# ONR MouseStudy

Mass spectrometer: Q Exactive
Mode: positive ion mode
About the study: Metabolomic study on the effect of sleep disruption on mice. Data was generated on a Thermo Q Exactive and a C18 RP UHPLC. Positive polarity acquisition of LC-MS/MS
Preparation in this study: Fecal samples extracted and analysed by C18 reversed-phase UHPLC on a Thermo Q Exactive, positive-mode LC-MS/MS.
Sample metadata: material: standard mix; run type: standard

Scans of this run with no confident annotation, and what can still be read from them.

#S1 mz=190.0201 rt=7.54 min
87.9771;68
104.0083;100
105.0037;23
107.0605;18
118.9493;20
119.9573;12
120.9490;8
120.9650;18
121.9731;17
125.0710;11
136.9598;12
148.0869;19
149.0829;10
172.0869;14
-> Unknown.

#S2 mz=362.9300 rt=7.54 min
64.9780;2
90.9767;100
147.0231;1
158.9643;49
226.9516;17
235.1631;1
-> Reads as salt cluster ion (C2H9O10SNa6+). (p = 0.97)

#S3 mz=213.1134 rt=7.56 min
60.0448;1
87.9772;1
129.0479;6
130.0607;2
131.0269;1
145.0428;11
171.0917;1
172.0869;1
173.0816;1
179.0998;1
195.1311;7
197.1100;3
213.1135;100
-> Tentative composition C12H13N4+. This ion alone may not settle the call.

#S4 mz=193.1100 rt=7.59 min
58.0657;36 "C3H8N+ (C6H5N3O lost)"
59.0610;19 "C2H7N2+ (C7H6N2O lost)"
109.0760;21 "C6H9N2+ (C3H4N2O lost)"
134.0705;20 "C7H8N3+ (C2H5NO lost)"
135.0443;100
135.0917;37 "C8H11N2+ (CH2N2O lost)"
150.1027;40 "C8H12N3+ (HNCO lost)"
151.0865;42 "C8H11N2O+ (CH2N2 lost)"
151.0980;42 "C7H11N4+ (C2H2O lost)"
152.0818;47 "C7H10N3O+ (C2H3N lost)"
152.0937;27
152.1182;42
176.0819;44 "C9H10N3O+ (NH3 lost)"
193.1087;63 "C9H13N4O+ (precursor)"
-> Tentative composition C9H13N4O+. This ion alone may not settle the call. (p = 0.59)

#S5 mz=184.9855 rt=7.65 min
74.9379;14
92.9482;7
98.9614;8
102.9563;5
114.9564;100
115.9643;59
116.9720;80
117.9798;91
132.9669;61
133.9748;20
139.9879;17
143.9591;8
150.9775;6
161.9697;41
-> Likely inorganic or metal-containing ion. (p = 0.80)

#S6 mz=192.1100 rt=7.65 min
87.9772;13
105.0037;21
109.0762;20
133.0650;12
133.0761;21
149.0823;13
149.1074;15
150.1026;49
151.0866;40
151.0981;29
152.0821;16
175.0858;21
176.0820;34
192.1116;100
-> Small ions: 109.0762 C6H9N2+.

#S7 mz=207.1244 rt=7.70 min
58.0657;25 "C3H8N+ (C7H7N3O lost)"
59.0609;14 "C2H7N2+ (C8H8N2O lost)"
83.0606;19 "C4H7N2+ (C6H8N2O lost)"
107.0605;17 "C6H7N2+ (C4H8N2O lost)"
115.9641;98
124.0870;38 "C6H10N3+ (C4H5NO lost)"
133.9746;26
148.0868;45 "C8H10N3+ (C2H5NO lost)"
149.0710;14 "C8H9N2O+ (C2H6N2 lost)"
149.1073;14 "C9H13N2+ (CH2N2O lost)"
165.1136;100 "C8H13N4+ (C2H2O lost)"
166.0975;43 "C8H12N3O+ (C2H3N lost)"
190.0972;39 "C10H12N3O+ (NH3 lost)"
207.1239;74 "C10H15N4O+ (precursor)"
-> Tentative composition C10H15N4O+. (p = 0.59)

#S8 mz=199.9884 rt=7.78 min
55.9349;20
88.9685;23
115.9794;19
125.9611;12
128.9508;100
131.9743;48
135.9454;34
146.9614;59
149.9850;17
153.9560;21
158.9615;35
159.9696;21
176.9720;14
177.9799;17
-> Likely inorganic or metal-containing ion. (p = 0.80)
